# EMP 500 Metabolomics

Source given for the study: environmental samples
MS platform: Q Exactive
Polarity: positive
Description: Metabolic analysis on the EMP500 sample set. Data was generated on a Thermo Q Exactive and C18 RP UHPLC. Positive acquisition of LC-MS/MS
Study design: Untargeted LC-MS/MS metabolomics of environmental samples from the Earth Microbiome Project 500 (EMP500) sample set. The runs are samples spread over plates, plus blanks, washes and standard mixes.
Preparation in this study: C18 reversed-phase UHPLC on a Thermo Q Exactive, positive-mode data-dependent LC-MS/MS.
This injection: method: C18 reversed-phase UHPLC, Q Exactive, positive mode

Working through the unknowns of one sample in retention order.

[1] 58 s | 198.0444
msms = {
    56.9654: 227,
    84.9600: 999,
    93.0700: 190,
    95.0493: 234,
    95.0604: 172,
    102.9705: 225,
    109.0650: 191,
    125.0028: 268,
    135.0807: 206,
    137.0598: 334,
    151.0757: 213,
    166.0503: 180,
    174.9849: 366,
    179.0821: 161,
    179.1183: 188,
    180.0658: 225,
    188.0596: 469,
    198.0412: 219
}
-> Reads as calcium adduct ion (CaC7H12NO3+). This scan alone may not settle the call.

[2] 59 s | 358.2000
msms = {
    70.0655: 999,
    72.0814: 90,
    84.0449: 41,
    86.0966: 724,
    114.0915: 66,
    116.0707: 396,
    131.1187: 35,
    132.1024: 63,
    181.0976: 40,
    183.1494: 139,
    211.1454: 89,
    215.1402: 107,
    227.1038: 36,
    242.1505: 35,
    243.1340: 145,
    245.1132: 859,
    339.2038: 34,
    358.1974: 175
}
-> Low-mass fragments fit 132.1024 C6H14NO2+, 116.0707 C5H10NO2+, 114.0915 C6H12NO+, 86.0966 C5H12N+, 72.0814 C4H10N+, 70.0655 C4H8N+. Possible markers: 86.0966 (leucine or isoleucine immonium), 70.0655 (proline immonium). No confident formula. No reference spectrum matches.

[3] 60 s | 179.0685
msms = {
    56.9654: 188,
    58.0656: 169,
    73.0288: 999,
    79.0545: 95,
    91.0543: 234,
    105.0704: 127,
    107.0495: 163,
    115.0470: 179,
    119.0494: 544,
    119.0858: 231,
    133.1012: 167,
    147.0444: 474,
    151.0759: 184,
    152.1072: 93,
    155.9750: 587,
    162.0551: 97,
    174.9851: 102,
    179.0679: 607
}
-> Tentative composition C8H12NaO3+. The call may need more than this one scan.

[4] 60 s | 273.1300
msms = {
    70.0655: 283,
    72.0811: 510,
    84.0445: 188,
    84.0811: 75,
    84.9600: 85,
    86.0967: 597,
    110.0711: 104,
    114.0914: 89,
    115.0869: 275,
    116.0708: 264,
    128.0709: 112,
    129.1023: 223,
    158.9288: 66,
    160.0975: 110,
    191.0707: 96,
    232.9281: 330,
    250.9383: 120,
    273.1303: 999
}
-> Low-mass fragments fit 110.0711 C5H8N3+, 72.0811 C4H10N+, 70.0655 C4H8N+. Possible markers: 110.0711 (histidine immonium), 70.0655 (proline immonium). No confident formula. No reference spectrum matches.

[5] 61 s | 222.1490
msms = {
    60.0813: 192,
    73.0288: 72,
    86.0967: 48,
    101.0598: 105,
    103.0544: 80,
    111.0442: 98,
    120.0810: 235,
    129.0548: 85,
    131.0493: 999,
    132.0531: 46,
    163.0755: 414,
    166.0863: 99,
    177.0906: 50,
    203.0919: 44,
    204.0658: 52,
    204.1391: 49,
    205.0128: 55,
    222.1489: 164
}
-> Ion formula C13H20NO2+; adduct and structure open.

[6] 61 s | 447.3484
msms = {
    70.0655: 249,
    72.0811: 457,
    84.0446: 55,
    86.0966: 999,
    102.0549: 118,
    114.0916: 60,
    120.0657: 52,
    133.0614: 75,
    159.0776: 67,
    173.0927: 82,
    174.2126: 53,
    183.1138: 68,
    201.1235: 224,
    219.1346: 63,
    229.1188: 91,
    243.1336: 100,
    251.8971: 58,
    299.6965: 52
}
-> Low-mass fragments fit 120.0657 C4H10NO3+, 114.0916 C6H12NO+, 102.0549 C4H8NO2+, 86.0966 C5H12N+, 84.0446 C4H6NO+, 72.0811 C4H10N+, 70.0655 C4H8N+. Possible markers: 86.0966 (leucine or isoleucine immonium), 70.0655 (proline immonium). No confident formula. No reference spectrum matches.

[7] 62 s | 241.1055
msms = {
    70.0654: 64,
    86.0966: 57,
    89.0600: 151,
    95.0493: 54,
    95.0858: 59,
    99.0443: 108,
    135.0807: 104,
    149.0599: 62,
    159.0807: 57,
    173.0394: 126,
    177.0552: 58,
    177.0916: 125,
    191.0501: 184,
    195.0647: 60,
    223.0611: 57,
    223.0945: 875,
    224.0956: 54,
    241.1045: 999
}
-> Neutral losses: H2O to 223.0945. Low-mass fragments fit 135.0807 C9H11O+, 99.0443 C5H7O2+, 95.0858 C7H11+, 95.0493 C6H7O+, 89.0600 C4H9O2+, 86.0966 C5H12N+, 70.0654 C4H8N+. Possible markers: 89.0600 (polyethylene glycol unit). No confident formula. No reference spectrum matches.

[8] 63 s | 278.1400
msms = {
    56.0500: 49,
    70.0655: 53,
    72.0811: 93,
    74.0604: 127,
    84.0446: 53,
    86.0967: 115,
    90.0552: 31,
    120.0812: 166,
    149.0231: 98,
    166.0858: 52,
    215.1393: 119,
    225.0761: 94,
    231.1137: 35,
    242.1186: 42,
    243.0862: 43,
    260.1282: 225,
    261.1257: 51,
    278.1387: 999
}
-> Tentative composition C15H20NO4+. This scan alone may not settle the call.
Peaks:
- 278.1387: C15H20NO4+ (precursor)
- 260.1282: C15H18NO3+ (loss of H2O)
- 242.1186: C15H16NO2+ (loss of 2 H2O)
- 166.0858: C9H12NO2+
- 149.0231: C8H5O3+
- 120.0812: C8H10N+
- 90.0552: C3H8NO2+
- 86.0967: C5H12N+
- 84.0446: C4H6NO+
- 74.0604: C3H8NO+
- 72.0811: C4H10N+
- 70.0655: C4H8N+
- 56.0500: C3H6N+

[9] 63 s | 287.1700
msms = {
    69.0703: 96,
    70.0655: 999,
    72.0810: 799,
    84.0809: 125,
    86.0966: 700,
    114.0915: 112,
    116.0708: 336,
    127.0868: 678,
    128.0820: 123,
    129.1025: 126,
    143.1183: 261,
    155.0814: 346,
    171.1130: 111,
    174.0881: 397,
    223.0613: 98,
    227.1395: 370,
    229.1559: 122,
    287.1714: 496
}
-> Low-mass fragments fit 171.1130 C8H15N2O2+, 143.1183 C7H15N2O+, 129.1025 C6H13N2O+, 127.0868 C6H11N2O+, 116.0708 C5H10NO2+, 114.0915 C6H12NO+, 86.0966 C5H12N+, 84.0809 C5H10N+, 72.0810 C4H10N+, 70.0655 C4H8N+, 69.0703 C5H9+. Possible markers: 86.0966 (leucine or isoleucine immonium), 70.0655 (proline immonium). No confident formula. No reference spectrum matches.

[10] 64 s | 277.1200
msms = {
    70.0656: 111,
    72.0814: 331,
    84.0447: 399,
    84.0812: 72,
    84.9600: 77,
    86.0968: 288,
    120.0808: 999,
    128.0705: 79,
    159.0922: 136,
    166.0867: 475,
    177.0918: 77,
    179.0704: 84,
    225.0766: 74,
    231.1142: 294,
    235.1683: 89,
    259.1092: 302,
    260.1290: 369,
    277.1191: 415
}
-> Neutral losses: H2O to 259.1092, CH2O2 to 231.1142. Low-mass fragments fit 159.0922 C10H11N2+, 120.0808 C8H10N+, 86.0968 C5H12N+, 84.0812 C5H10N+, 84.0447 C4H6NO+, 72.0814 C4H10N+, 70.0656 C4H8N+. Possible markers: 120.0808 (phenylalanine immonium), 86.0968 (leucine or isoleucine immonium), 84.0447 (glutamate or glutamine fragment). Tentative formulas, best first: C11H18FN2O5+ (score 0.13, explains 77%). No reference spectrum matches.

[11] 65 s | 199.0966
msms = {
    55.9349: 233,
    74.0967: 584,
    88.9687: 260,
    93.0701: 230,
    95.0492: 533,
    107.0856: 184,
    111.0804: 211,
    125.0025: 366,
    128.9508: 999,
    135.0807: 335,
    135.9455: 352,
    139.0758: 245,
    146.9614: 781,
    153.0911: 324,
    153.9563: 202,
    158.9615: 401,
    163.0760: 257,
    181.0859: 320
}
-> Neutral losses: H2O to 181.0859, 2 H2O to 163.0760, CH2O2 to 153.0911, CH2O2 + H2O to 135.0807. Low-mass fragments fit 135.0807 C9H11O+, 107.0856 C8H11+, 95.0492 C6H7O+, 93.0701 C7H9+. No confident formula. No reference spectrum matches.

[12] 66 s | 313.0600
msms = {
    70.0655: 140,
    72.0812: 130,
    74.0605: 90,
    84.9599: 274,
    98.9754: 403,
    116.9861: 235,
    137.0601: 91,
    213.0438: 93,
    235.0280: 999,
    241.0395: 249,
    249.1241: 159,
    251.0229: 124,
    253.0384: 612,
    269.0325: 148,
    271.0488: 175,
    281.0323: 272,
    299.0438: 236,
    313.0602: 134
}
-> Reads as calcium adduct ion (CaC12H17O7+).

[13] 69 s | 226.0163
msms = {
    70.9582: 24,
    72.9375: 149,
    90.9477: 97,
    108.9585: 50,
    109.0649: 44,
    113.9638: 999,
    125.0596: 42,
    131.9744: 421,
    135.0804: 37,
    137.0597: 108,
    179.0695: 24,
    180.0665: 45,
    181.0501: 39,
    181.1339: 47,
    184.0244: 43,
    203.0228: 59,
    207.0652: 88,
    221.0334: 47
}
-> Reads as iron adduct ion (FeC5H15N2O2Cl+).

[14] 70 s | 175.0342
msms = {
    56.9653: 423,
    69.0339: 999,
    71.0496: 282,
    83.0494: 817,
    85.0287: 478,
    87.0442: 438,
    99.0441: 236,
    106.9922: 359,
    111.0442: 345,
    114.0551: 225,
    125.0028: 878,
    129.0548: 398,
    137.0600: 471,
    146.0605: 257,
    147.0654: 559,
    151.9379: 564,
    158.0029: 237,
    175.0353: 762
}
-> Likely inorganic or metal-containing ion. This scan alone may not settle the call.

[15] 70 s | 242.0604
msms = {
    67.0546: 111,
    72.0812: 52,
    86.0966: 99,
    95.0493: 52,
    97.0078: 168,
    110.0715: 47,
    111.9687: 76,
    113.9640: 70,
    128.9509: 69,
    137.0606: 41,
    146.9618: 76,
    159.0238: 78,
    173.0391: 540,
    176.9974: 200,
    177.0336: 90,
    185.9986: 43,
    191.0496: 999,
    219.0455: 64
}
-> Low-mass fragments fit 95.0493 C6H7O+, 72.0812 C4H10N+, 67.0546 C5H7+. No confident formula. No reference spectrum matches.

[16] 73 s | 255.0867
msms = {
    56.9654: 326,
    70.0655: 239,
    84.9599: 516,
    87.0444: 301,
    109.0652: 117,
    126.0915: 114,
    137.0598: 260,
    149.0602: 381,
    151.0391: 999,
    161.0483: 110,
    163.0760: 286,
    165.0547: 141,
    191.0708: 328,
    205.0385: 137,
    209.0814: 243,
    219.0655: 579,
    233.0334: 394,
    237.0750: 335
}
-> Neutral losses: 2 H2O to 219.0655, CH2O2 to 209.0814, CH2O2 + H2O to 191.0708. Low-mass fragments fit 109.0652 C7H9O+, 87.0444 C4H7O2+, 70.0655 C4H8N+. Possible markers: 70.0655 (proline immonium). No confident formula. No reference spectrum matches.

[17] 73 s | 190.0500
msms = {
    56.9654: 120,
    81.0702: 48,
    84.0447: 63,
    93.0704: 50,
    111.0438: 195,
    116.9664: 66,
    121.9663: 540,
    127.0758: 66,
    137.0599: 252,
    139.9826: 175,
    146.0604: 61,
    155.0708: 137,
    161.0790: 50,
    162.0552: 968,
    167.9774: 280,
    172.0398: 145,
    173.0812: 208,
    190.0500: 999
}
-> Likely formula C10H7NO3 ([M+H]+, ion C10H8NO3+).

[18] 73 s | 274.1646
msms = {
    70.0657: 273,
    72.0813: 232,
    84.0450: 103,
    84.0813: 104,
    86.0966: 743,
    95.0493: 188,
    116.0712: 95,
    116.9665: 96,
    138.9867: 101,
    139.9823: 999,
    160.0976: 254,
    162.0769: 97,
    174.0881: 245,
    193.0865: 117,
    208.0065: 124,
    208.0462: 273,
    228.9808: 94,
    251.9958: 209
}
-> Ion formula C13H24NO5+; adduct and structure open. This scan alone may not settle the call.
Peaks:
- 193.0865: C11H13O3+ (loss of C2H11NO2)
- 162.0769: C6H12NO4+
- 160.0976: C7H14NO3+
- 116.0712: C5H10NO2+
- 95.0493: C6H7O+
- 86.0966: C5H12N+
- 84.0813: C5H10N+
- 84.0450: C4H6NO+
- 72.0813: C4H10N+
- 70.0657: C4H8N+

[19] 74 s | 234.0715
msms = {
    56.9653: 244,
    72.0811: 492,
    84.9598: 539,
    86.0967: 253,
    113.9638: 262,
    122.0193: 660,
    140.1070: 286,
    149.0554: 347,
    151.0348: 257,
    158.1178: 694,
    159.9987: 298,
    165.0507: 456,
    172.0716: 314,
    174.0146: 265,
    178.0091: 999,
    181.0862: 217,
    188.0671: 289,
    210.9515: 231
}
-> Neutral losses: CH2O2 to 188.0671, C4H8 to 178.0091. Low-mass fragments fit 172.0716 C6H10N3O3+. Tentative formulas, best first: C9H17NO2PS+ (score 0.08, explains 72%). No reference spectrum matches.

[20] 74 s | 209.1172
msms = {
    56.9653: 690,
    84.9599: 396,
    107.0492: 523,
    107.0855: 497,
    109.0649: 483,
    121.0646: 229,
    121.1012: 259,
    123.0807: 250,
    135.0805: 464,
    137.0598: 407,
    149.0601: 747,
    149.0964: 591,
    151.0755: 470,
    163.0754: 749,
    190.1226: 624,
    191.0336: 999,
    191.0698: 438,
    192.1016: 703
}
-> Ion formula C12H17O3+; adduct and structure open.
Peaks:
- 163.0754: C10H11O2+ (loss of C2H6O)
- 151.0755: C9H11O2+ (loss of C3H6O)
- 149.0964: C10H13O+ (loss of C2H4O2)
- 149.0601: C9H9O2+ (loss of C3H8O)
- 137.0598: C8H9O2+ (loss of C4H8O)
- 135.0805: C9H11O+ (loss of C3H6O2)
- 123.0807: C8H11O+ (loss of C4H6O2)
- 121.0646: C8H9O+ (loss of C4H8O2)
- 109.0649: C7H9O+
- 107.0855: C8H11+
- 107.0492: C7H7O+

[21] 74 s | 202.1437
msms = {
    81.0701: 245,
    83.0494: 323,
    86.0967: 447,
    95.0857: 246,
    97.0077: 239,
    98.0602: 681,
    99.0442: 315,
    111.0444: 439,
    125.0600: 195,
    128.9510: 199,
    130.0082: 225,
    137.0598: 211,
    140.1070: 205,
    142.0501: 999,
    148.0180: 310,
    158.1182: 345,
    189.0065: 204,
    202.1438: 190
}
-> Tentative composition C10H20NO3+.
Peaks:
- 202.1438: C10H20NO3+ (precursor)
- 158.1182: C8H16NO2+ (loss of C2H4O)
- 140.1070: C8H14NO+ (loss of C2H6O2)
- 125.0600: C7H9O2+ (loss of C3H11NO)
- 111.0444: C6H7O2+ (loss of C4H13NO)
- 99.0442: C5H7O2+
- 98.0602: C5H8NO+
- 95.0857: C7H11+
- 86.0967: C5H12N+
- 83.0494: C5H7O+
- 81.0701: C6H9+

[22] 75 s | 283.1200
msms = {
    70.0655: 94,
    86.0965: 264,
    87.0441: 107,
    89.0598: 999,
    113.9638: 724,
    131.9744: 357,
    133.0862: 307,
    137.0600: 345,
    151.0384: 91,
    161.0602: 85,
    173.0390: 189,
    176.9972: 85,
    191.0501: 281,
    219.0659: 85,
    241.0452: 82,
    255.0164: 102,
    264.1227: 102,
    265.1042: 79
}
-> Low-mass fragments fit 89.0598 C4H9O2+, 87.0441 C4H7O2+, 86.0965 C5H12N+, 70.0655 C4H8N+. Possible markers: 89.0598 (polyethylene glycol unit), 86.0965 (leucine or isoleucine immonium). No confident formula. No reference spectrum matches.

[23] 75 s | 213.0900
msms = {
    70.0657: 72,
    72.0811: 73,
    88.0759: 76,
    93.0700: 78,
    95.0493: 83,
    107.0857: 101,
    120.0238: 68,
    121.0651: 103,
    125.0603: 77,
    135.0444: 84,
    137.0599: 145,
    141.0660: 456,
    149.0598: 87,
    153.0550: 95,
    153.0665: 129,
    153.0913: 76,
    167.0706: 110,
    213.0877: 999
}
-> Neutral losses: C6H6 to 135.0444. Low-mass fragments fit 125.0603 C7H9O2+, 121.0651 C8H9O+, 107.0857 C8H11+, 95.0493 C6H7O+, 93.0700 C7H9+, 88.0759 C4H10NO+, 72.0811 C4H10N+, 70.0657 C4H8N+. Possible markers: 70.0657 (proline immonium). No confident formula. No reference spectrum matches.

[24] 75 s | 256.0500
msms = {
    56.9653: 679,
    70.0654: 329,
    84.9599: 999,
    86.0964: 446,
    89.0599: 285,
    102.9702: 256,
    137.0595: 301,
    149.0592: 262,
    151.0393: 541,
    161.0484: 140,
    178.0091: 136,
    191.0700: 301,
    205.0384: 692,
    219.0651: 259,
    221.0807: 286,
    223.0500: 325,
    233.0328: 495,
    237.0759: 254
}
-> Low-mass fragments fit 89.0599 C4H9O2+, 86.0964 C5H12N+, 70.0654 C4H8N+. Possible markers: 89.0599 (polyethylene glycol unit), 86.0964 (leucine or isoleucine immonium), 70.0654 (proline immonium). No confident formula. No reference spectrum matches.

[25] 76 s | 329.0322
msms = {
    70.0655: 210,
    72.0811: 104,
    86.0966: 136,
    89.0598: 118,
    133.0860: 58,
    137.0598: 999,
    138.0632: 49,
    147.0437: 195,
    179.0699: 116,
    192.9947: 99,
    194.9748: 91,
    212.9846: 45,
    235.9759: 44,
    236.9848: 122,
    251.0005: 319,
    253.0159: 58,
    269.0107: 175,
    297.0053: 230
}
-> Neutral losses: CH4O to 297.0053, C2H4O2 to 269.0107. Low-mass fragments fit 89.0598 C4H9O2+, 86.0966 C5H12N+, 72.0811 C4H10N+, 70.0655 C4H8N+. Possible markers: 70.0655 (proline immonium). No confident formula. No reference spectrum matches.
